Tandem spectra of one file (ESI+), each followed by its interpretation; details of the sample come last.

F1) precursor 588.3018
70.065 100 C4H8N+
72.081 6 C4H10N+
120.081 5 C8H10N+
144.939 2
166.086 4 C9H12NO2+
169.134 23 C9H17N2O+
181.098 3
197.128 9 C10H17N2O2+
199.784 3
209.092 3
263.140 8
326.169 3
585.633 3
Assignment: Tentatively CC(C)C(NC(=O)C1CCCN1)C(=O)NC(CCC(=O)O)C(=O)N1CCCC1C(=O)NC(Cc1ccccc1)C(=O)O or a related isomer (C29H41N5O8, [M+H]+). (p = 0.52). Elutes at 5.6 min. Energy setting: 50.
Structure candidates for C29H41N5O8 [M+H]+, most likely first: CC(C)C(NC(=O)C1CCCN1)C(=O)NC(CCC(=O)O)C(=O)N1CCCC1C(=O)NC(Cc1ccccc1)C(=O)O (39%); CC(C)C(N)C(=O)N1CCCC1C(=O)NC(CCC(=O)O)C(=O)N1CCCC1C(=O)NC(Cc1ccccc1)C(=O)O (in silico) (6%); not listed (55%)

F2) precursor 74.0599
44.049 6 C2H6N+ (loss of CH2O)
54.477 4
55.113 4
56.049 82 C3H6N+ (loss of H2O)
57.033 38 C3H5O+ (loss of NH3)
63.015 4
72.409 5
74.060 100 C3H8NO+ (precursor)
Assignment: Likely formula C3H7NO ([M+H]+, ion C3H8NO+). (p = 0.91). Elutes at 5.6 min. Energy setting: 50.
Structure candidates for C3H7NO [M+H]+, most likely first: Aminoacetone, CC(=O)CN (12%); Propanamide, CCC(N)=O (4%); not listed (84%)

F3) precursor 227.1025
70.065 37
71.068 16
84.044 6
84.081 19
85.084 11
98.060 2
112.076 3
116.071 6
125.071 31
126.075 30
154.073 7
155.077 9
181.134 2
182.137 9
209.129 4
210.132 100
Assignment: Ion formula C10H15N2O4+; adduct and structure open. A better scan would help confirm this. The spectrum may be mixed. Elutes at 5.6 min. Energy setting: 50.

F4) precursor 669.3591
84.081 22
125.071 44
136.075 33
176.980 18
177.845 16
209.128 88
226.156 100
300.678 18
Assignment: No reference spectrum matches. Candidate ion formulas, none certain: C33H53N2O12+, score 0.26. Fragments with one fitting formula: 136.075 C8H10NO+, 125.071 C6H9N2O+, 84.081 C5H10N+. Commonly read as 136.075 (tyrosine immonium), 84.081 (lysine or pipecolate immonium), though other structures fit. Elutes at 5.6 min. Energy setting: 50.

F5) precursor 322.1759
55.054 7 C4H7+
72.081 57 C4H10N+
120.081 100 C8H10N+
223.108 12 C11H15N2O3+ (loss of C5H9NO)
Assignment: [M+H]+ of C16H23N3O4; probably Val-Phe-Gly, CC(C)C(N)C(=O)NC(Cc1ccccc1)C(=O)NCC(=O)O or a near isomer. Class: Polypeptides. (p = 0.73). Elutes at 5.6 min. Energy setting: 50.
Structure candidates for C16H23N3O4 [M+H]+, most likely first: Val-Phe-Gly, CC(C)C(N)C(=O)NC(Cc1ccccc1)C(=O)NCC(=O)O (73%); not listed (27%)

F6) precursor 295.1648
86.096 100 C5H12N+
119.049 2
123.043 3
136.076 12 C8H10NO+ (loss of C7H13NO3)
165.055 6 C9H9O3+ (loss of C6H14N2O)
182.081 5 C9H12NO3+ (loss of C6H11NO)
Assignment: Tentatively H-Leu-Tyr-OH, CC(C)CC(N)C(=O)NC(Cc1ccc(O)cc1)C(=O)O or a related isomer (C15H22N2O4, [M+H]+). Class: Carboxylic acids and derivatives. (p = 0.65). Elutes at 5.6 min. Energy setting: 50.
Structure candidates for C15H22N2O4 [M+H]+, most likely first: H-Leu-Tyr-OH, CC(C)CC(N)C(=O)NC(Cc1ccc(O)cc1)C(=O)O (65%); Ile-Tyr, CCC(C)C(N)C(=O)NC(Cc1ccc(O)cc1)C(=O)O (11%); not listed (24%)

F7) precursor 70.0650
41.038 1 C3H5+ (loss of CH3N)
43.054 1 C3H7+ (loss of HCN)
68.049 1
70.065 100 C4H8N+ (precursor)
Assignment: Ion formula C4H8N+; adduct and structure open. May be an in-source fragment. (p = 0.99). Elutes at 5.6 min. Energy setting: 50.

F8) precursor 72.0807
55.054 100 C4H7+ (loss of NH3)
57.057 14
72.081 88 C4H10N+ (precursor)
Assignment: Ion formula C4H10N+; adduct and structure open. May be an in-source fragment. (p = 1.00). Elutes at 5.6 min. Energy setting: 50.

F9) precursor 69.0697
41.038 100 C3H5+ (loss of C2H4)
44.931 4
69.070 21 C5H9+ (precursor)
Assignment: Ion formula C5H9+; adduct and structure open. A better scan would help confirm this. (p = 0.93). Elutes at 5.6 min. Energy setting: 50.

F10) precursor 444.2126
72.081 3
91.054 16 C7H7+
119.049 13 C8H7O+
136.076 100 C8H10NO+
299.139 5 C17H19N2O3+ (loss of C6H11NO3)
Assignment: [M+H]+ of C23H29N3O6; probably Tyr-Tyr-Val, CC(C)C(NC(=O)C(Cc1ccc(O)cc1)NC(=O)C(N)Cc1ccc(O)cc1)C(=O)O or a near isomer. Class: Carboxylic acids and derivatives. (p = 0.72). Elutes at 5.6 min. Energy setting: 50.
Structure candidates for C23H29N3O6 [M+H]+, most likely first: Tyr-Tyr-Val, CC(C)C(NC(=O)C(Cc1ccc(O)cc1)NC(=O)C(N)Cc1ccc(O)cc1)C(=O)O (72%); not listed (28%)

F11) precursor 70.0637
41.039 1 C3H5+ (loss of CH3N)
43.054 1 C3H7+ (loss of HCN)
68.049 1
70.065 100 C4H8N+ (precursor)
Assignment: Tentative composition C4H8N+. (p = 0.88). Elutes at 5.7 min. Energy setting: 50.

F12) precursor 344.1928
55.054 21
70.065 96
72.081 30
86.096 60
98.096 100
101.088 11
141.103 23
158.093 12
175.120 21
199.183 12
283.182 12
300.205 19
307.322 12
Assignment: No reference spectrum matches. Formula: undetermined. Fragments with one fitting formula: 98.096 C6H12N+, 86.096 C5H12N+, 72.081 C4H10N+, 70.065 C4H8N+, 55.054 C4H7+. Commonly read as 86.096 (leucine or isoleucine immonium), 70.065 (proline immonium), though other structures fit. Elutes at 5.7 min. Energy setting: 50.

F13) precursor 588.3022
70.065 100 C4H8N+
83.815 11
84.390 13
87.914 13
104.371 12
169.133 16 C9H17N2O+
174.604 11
228.406 34
Assignment: Tentatively CC(C)C(NC(=O)C1CCCN1)C(=O)NC(CCC(=O)O)C(=O)N1CCCC1C(=O)NC(Cc1ccccc1)C(=O)O or a related isomer (C29H41N5O8, [M+H]+). A better scan would help confirm this. (p = 0.51). Elutes at 5.7 min. Energy setting: 50.
Structure candidates for C29H41N5O8 [M+H]+, most likely first: CC(C)C(NC(=O)C1CCCN1)C(=O)NC(CCC(=O)O)C(=O)N1CCCC1C(=O)NC(Cc1ccccc1)C(=O)O (35%); CC(C)C(N)C(=O)N1CCCC1C(=O)NC(CCC(=O)O)C(=O)N1CCCC1C(=O)NC(Cc1ccccc1)C(=O)O (in silico) (5%); not listed (60%)

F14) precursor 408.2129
56.050 10 C3H6N+
84.044 43 C4H6NO+
86.096 100 C5H12N+
95.060 23 C5H7N2+
98.011 7
110.071 42 C5H8N3+
112.112 22 C7H14N+
120.081 98 C8H10N+
132.046 8
136.087 18 C7H10N3+
166.086 11 C9H12NO2+
197.128 19 C10H17N2O2+
215.139 27 C10H19N2O3+ (loss of C10H11NO3)
234.125 35 C14H18O3+•
249.173 22 C15H23NO2+•
291.264 9
Assignment: Likely formula C20H29N3O6 ([M+H]+, ion C20H30N3O6+). Class: Polypeptides. (p = 0.99). Elutes at 5.7 min. Energy setting: 50.
Structure candidates for C20H29N3O6 [M+H]+, most likely first: Glu-Leu-Phe, CC(C)CC(NC(=O)C(N)CCC(=O)O)C(=O)NC(Cc1ccccc1)C(=O)O (16%); Glu-Ile-Phe, CCC(C)C(NC(=O)C(N)CCC(=O)O)C(=O)NC(Cc1ccccc1)C(=O)O (11%); not listed (73%)

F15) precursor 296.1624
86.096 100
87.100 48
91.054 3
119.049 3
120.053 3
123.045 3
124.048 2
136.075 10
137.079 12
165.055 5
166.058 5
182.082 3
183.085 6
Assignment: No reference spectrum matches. Formula: undetermined. Fragments with one fitting formula: 136.075 C8H10NO+, 86.096 C5H12N+. Commonly read as 86.096 (leucine or isoleucine immonium), though other structures fit. The spectrum may be mixed. Elutes at 5.7 min. Energy setting: 50.

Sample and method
Organism: Escherichia coli
Mass spectrometer: Thermo Orbitrap Exploris 240
Sample metadata: strain: clinical isolate; treatment: untreated growth control; time: 2 h; material: culture supernatant
Study: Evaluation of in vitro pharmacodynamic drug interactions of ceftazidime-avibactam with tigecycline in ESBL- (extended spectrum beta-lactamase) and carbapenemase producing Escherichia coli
